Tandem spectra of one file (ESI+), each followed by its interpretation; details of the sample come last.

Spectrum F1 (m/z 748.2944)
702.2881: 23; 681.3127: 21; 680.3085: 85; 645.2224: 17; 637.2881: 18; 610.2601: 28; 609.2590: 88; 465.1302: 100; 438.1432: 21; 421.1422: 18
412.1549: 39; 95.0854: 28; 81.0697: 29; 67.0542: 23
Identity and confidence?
Neutral losses: CH2O2 to 702.2881. Small ions: 95.0854 C7H11+, 81.0697 C6H9+, 67.0542 C5H7+. Elutes at 602 s.

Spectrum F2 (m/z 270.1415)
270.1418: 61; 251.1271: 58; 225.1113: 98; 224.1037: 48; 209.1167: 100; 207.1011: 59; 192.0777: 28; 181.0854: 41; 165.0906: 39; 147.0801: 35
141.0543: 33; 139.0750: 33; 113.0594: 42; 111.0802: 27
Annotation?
Small ions: 113.0594 C6H9O2+, 111.0802 C7H11O+. Elutes at 217 s.

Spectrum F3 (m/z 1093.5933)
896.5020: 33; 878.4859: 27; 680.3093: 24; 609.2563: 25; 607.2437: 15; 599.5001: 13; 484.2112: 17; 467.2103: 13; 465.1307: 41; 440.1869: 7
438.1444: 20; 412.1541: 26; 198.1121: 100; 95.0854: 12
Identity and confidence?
Small ions: 95.0854 C7H11+. Elutes at 709 s.

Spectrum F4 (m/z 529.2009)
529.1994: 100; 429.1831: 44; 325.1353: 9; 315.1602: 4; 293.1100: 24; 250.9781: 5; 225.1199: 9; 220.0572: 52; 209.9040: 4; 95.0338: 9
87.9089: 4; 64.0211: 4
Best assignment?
C21H34N2NaO12+; most likely C21H34N2O12 as [M+Na]+. No structure assigned. Confidence 0.83. Elutes at 34 s.
Peaks:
  529.1994: C21H34N2NaO12+ precursor
  429.1831: C17H30N2NaO9+
  325.1353: C13H22N2NaO6+
  293.1100: C12H18N2NaO5+
  250.9781: C5H3N2O10+
  225.1199: C9H18N2NaO3+
  220.0572: C9H11NNaO4+
  95.0338: C2H7O4+

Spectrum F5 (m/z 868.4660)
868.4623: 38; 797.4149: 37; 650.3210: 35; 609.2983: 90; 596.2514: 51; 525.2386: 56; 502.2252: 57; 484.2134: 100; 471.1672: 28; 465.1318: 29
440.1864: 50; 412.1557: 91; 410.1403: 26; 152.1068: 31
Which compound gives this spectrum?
Small ions: 152.1068 C9H14NO+. Elutes at 624 s.

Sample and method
Mass spectrometer: Q Exactive
Preparation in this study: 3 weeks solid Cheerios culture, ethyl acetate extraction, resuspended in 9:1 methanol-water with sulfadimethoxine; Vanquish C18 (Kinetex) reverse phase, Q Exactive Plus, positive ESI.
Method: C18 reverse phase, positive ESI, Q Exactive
Run type: pooled QC
Project: Chemical and Genetic Fungal Diversity
